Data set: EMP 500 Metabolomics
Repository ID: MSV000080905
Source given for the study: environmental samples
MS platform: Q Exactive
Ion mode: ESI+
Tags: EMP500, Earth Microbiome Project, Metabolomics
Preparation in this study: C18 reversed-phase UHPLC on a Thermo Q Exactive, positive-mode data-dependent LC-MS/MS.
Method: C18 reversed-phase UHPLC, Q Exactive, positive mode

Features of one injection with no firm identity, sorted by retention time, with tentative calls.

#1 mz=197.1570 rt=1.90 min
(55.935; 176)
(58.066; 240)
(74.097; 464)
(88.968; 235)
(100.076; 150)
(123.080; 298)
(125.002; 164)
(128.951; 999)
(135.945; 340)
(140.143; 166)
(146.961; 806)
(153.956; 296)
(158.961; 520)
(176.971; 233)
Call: No confident match or formula.

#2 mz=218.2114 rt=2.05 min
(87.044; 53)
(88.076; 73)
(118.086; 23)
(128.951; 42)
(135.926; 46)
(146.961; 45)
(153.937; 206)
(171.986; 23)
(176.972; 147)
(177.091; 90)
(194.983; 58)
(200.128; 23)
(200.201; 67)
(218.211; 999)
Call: Tentative composition C12H28NO2+.

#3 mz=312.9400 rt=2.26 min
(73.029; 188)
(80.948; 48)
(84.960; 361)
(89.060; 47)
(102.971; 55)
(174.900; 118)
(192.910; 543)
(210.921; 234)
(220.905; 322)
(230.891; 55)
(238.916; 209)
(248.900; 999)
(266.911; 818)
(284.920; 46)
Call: Likely inorganic or metal-containing ion. (p = 0.80)

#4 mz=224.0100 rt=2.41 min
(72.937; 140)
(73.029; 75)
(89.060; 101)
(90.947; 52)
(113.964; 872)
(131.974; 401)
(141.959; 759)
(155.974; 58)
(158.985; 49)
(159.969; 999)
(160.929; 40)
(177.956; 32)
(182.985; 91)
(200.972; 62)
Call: Likely inorganic or metal-containing ion. (p = 0.80)

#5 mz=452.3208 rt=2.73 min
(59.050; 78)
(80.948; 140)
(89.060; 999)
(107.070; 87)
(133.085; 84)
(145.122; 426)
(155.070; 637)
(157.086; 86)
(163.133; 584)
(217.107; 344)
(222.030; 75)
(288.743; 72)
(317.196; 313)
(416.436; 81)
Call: Tentatively Bis[2-(2-butoxyethoxy)ethyl] hexandioate, CCCCOCCOCCOC(=O)CCCCC(=O)OCCOCCOCCCC (C22H42O8, [M+NH4]+). (p = 0.67).
Candidates for C22H42O8 [M+NH4]+, with the chance of each: Bis[2-(2-butoxyethoxy)ethyl] hexandioate, CCCCOCCOCCOC(=O)CCCCC(=O)OCCOCCOCCCC (67%) | bis[2-(2-butoxyethoxy)ethyl] 2-propylpropanedioate, CCCCOCCOCCOC(=O)C(CCC)C(=O)OCCOCCOCCCC (3%) | not listed (30%)

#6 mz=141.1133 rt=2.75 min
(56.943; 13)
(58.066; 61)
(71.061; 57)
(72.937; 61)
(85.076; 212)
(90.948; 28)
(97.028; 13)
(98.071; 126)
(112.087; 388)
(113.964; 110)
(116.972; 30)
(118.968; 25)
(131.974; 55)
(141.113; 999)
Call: C6H13N4+; most likely C6H12N4 as [M+H]+. No structure assigned. Class: Diazinanes. (p = 0.70).
Candidates for C6H12N4 [M+H]+, with the chance of each: Methenamine, C1N2CN3CN1CN(C2)C3 (30%) | 1,3,5,7-tetrazatricyclo[5.1.1.13,5]decane, C1N2CN1CN1CN(C1)C2 (17%) | 1,3,6,8-tetrazatricyclo[4.3.1.03,8]decane, C1CN2CN3CN1CN2C3 (6%) | 2-imidazolidin-2-ylideneimidazolidine, C1CNC(=C2NCCN2)N1 (4%) | not listed (43%)

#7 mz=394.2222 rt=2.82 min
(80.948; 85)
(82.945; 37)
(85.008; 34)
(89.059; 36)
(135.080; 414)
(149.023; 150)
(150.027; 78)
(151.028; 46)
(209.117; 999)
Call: [M+NH4]+ of C21H28O6, probably Bisphenol A bis(2,3-dihydroxypropyl) ether, CC(C)(c1ccc(OCC(O)CO)cc1)c1ccc(OCC(O)CO)cc1. Class: Benzene and substituted derivatives. (p = 0.87).
Candidates for C21H28O6 [M+NH4]+, with the chance of each: Bisphenol A bis(2,3-dihydroxypropyl) ether, CC(C)(c1ccc(OCC(O)CO)cc1)c1ccc(OCC(O)CO)cc1 (87%) | not listed (13%)

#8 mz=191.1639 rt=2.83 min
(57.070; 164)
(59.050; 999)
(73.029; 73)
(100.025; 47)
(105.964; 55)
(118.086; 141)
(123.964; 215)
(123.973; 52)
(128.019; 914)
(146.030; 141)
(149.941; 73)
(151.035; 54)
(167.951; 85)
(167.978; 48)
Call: C10H23O3+; most likely C10H22O3 as [M+H]+. No structure assigned. Much of the strong signal is not assigned to this ion.
